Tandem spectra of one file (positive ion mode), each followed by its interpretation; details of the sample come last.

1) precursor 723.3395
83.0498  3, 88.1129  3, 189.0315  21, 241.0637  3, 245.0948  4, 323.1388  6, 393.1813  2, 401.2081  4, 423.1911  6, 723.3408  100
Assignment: Tentative composition C35H58NaO10P2+. A better scan would help confirm this. tR 4.8 min.
Fragment ions: m/z 83.0498 C5H7O+; m/z 723.3408 C35H58NaO10P2+ precursor
Possible structures for C35H58O10P2 [M+Na]+ (probability): COP(=O)(OC)OCC(CO)(CO)COP(=O)(Oc1ccc(C(C)(C)C)cc1C(C)(C)C)Oc1ccc(C(C)(C)C)cc1C(C)(C)C (in silico): 0.12; other: 0.88

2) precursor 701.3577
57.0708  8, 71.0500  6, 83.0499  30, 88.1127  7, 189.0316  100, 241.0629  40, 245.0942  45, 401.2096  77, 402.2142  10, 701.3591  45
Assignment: Tentative composition C35H59O10P2+. tR 4.8 min.
Fragment ions: m/z 57.0708 C4H9+; m/z 71.0500 C4H7O+; m/z 83.0499 C5H7O+; m/z 189.0316 C7H10O4P+; m/z 241.0629 C11H14O4P+; m/z 245.0942 C11H18O4P+; m/z 401.2096 C20H34O6P+; m/z 701.3591 C35H59O10P2+ precursor

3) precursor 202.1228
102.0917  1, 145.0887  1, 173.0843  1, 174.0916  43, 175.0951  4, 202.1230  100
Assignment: Tentatively 6-ethoxy-2,4-dimethylquinoline, CCOc1ccc2nc(C)cc(C)c2c1 (C13H15NO, [M+H]+). tR 4.8 min.
Fragment ions: m/z 174.0916 C11H12NO+ (C2H4 lost); m/z 202.1230 C13H16NO+ precursor
Possible structures for C13H15NO [M+H]+ (probability): 6-ethoxy-2,4-dimethylquinoline, CCOc1ccc2nc(C)cc(C)c2c1: 0.66; other: 0.34

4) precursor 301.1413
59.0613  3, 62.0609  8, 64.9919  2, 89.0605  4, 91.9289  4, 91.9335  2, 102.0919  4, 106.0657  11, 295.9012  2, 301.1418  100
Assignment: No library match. Tentative formulas, best first: C14H17N6O2+ (57% of fragment height). By mass alone: 106.0657 C7H8N+, 89.0605 C4H9O2+, 62.0609 C2H8NO+, 59.0613 C2H7N2+. Commonly read as 89.0605 (polyethylene glycol unit), though other structures fit. tR 4.8 min.

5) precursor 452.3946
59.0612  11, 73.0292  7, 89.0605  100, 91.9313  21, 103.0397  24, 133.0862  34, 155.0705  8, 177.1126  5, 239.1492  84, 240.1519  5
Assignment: [M+NH4]+ of C24H50O6; probably CCCCCCCCCCCCCCOCCOCCOCCOCCOCCO or a near isomer. Class: Organooxygen compounds. tR 4.9 min.
Fragment ions: m/z 73.0292 C3H5O2+; m/z 103.0397 C4H7O3+; m/z 155.0705 C8H11O3+; m/z 239.1492 C10H23O6+
Possible structures for C24H50O6 [M+NH4]+ (probability): CCCCCCCCCCCCCCOCCOCCOCCOCCOCCO: 0.73; other: 0.27

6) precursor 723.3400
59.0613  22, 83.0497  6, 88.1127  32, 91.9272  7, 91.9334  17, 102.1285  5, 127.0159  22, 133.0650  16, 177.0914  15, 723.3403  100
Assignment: Tentative composition C35H58NaO10P2+. A better scan would help confirm this. tR 4.9 min.

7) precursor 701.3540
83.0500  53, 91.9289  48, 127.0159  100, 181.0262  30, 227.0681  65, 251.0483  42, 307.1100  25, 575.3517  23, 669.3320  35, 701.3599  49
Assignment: Likely formula C35H58O10P2 ([M+H]+, ion C35H59O10P2+). tR 4.9 min.
Fragment ions: m/z 83.0500 C5H7O+; m/z 127.0159 C2H8O4P+; m/z 181.0262 C5H10O5P+; m/z 227.0681 C7H16O6P+; m/z 251.0483 C12H12O4P+; m/z 669.3320 C34H55O9P2+ (CH4O lost); m/z 701.3599 C35H59O10P2+ precursor
Possible structures for C35H58O10P2 [M+H]+ (probability): COP(=O)(OC)OCC(CO)(CO)COP(=O)(Oc1ccc(C(C)(C)C)cc1C(C)(C)C)Oc1ccc(C(C)(C)C)cc1C(C)(C)C (in silico): 0.20; other: 0.80

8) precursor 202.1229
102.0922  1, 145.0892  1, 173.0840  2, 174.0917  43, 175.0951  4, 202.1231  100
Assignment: Tentatively 6-ethoxy-2,4-dimethylquinoline, CCOc1ccc2nc(C)cc(C)c2c1 (C13H15NO, [M+H]+). tR 5.0 min.
Fragment ions: m/z 174.0917 C11H12NO+ (C2H4 lost); m/z 202.1231 C13H16NO+ precursor
Possible structures for C13H15NO [M+H]+ (probability): 6-ethoxy-2,4-dimethylquinoline, CCOc1ccc2nc(C)cc(C)c2c1: 0.66; other: 0.34

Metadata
Sample origin: Homo sapiens
Acquired on: Q-Exactive
Preparation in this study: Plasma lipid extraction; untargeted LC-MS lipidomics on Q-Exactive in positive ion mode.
Clinical group: early-stage lung cancer
Material: plasma
Method: positive mode LC-MS, Q-Exactive
Dataset: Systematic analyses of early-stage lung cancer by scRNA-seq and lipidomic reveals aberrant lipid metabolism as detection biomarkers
